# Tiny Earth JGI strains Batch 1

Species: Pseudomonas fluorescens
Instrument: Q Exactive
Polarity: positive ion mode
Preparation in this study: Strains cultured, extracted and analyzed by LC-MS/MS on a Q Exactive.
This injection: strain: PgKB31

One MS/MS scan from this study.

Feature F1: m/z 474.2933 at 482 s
70.0660 29 C4H8N+
72.0817 100 C4H10N+
86.0973 12 C5H12N+
129.1028 36 C6H13N2O+
157.0976 23 C7H13N2O2+
187.1084 15 C8H15N2O3+
211.1449 12 C11H19N2O2+
219.1345 27 C9H19N2O4+
256.1663 20 C12H22N3O3+
318.2031 9 C14H28N3O5+
Result: Ion C21H40N5O7+, likely [M+H]+ of C21H39N5O7; structure open. (p = 0.71)
